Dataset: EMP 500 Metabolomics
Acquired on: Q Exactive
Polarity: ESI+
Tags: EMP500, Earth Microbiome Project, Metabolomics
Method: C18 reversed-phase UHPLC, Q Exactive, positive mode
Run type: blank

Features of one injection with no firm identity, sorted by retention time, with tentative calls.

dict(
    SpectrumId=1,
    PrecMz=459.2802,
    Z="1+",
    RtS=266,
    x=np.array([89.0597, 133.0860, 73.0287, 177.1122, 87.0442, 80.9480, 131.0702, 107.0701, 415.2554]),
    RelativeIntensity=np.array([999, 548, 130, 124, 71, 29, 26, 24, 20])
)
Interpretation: Tentatively decaethylene glycol, OCCOCCOCCOCCOCCOCCOCCOCCOCCOCCO (C20H42O11, [M+H]+). Class: Organooxygen compounds. (p = 0.67).
Structure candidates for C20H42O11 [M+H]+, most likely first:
  0.67 decaethylene glycol, OCCOCCOCCOCCOCCOCCOCCOCCOCCOCCO
  0.33 none of these
Peaks:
  177.1122: C8H17O4+
  89.0597: C4H9O2+
  87.0442: C4H7O2+
  73.0287: C3H5O2+

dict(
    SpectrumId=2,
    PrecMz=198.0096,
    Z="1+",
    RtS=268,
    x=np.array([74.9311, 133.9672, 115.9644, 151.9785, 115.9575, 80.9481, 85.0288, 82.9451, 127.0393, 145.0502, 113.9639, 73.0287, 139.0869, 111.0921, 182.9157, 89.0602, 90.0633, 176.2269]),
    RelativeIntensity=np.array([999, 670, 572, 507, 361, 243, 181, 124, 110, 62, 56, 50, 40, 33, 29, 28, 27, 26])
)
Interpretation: Likely inorganic or metal-containing ion. (p = 0.80)

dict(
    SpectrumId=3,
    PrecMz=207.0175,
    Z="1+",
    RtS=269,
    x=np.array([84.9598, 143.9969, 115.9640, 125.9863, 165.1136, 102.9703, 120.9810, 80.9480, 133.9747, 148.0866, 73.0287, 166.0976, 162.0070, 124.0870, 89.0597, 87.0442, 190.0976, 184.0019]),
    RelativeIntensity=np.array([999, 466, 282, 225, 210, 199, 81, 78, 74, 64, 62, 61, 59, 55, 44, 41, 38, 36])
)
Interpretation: Likely inorganic or metal-containing ion. (p = 0.80)

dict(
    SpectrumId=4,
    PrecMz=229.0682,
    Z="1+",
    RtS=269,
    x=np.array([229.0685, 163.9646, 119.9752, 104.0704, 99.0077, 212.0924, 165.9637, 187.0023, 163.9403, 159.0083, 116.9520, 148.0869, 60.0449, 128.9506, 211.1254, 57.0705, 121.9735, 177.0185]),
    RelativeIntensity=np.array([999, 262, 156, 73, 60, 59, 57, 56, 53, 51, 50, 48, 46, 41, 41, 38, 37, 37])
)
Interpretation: Small ions: 60.0449 C2H6NO+, 57.0705 C4H9+.

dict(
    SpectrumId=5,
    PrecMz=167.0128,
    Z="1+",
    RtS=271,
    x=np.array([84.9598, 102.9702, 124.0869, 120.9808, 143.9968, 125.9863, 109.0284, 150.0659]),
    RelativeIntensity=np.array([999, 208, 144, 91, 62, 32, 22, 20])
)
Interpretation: Likely calcium adduct ion: CaC5H7N2O2+. (p = 0.89)

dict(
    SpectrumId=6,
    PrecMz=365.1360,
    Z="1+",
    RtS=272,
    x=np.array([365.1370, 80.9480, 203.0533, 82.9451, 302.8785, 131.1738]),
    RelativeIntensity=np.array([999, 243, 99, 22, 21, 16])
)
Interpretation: Tentative composition C20H22NaO5+. A better scan would help confirm this.

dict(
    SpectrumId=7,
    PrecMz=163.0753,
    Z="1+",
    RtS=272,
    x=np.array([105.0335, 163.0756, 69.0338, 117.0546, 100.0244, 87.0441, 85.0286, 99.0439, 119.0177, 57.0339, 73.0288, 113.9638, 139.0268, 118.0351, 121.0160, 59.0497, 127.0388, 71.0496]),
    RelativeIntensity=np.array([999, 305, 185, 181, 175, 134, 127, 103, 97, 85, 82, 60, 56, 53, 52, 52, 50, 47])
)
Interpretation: Likely formula C10H10O2 ([M+H]+, ion C10H11O2+). A better scan would help confirm this. (p = 0.88).
Structure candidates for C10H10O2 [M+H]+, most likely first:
  0.29 Benzoylacetone, CC(=O)CC(=O)c1ccccc1
  0.12 Allyl benzoate, C=CCOC(=O)c1ccccc1
  0.11 1-(7-methoxycyclohepta-1,3,4,6-tetraen-1-yl)ethanone, COC1=CC=C=CC=C1C(C)=O
  0.09 3-hydroxy-1-phenylbut-3-en-1-one, C=C(O)CC(=O)c1ccccc1
  0.39 none of these
Peaks:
  163.0756: precursor
  105.0335: C7H5O+ (C3H6O lost)
  99.0439: C5H7O2+ (C5H4 lost)
  87.0441: C4H7O2+ (C6H4 lost)
  85.0286: C4H5O2+ (C6H6 lost)
  73.0288: C3H5O2+ (C7H6 lost)
  71.0496: C4H7O+ (C6H4O lost)
  69.0338: C4H5O+ (C6H6O lost)
  59.0497: C3H7O+
  57.0339: C3H5O+

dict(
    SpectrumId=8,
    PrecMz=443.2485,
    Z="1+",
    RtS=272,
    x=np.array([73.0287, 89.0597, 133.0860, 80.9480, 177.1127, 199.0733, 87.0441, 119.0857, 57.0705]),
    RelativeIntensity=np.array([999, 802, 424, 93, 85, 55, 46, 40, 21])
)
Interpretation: Likely formula C19H38O11 ([M+H]+, ion C19H39O11+). (p = 0.76).
Structure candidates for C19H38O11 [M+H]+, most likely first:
  0.17 O=COCCOCCOCCOCCOCCOCCOCCOCCOCCO (in silico)
  0.05 O=C(O)CCOCCOCCOCCOCCOCCOCCOCCOCCO
  0.78 none of these
Peaks:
  177.1127: C8H17O4+
  119.0857: C9H11+
  89.0597: C4H9O2+
  87.0441: C4H7O2+
  73.0287: C3H5O2+
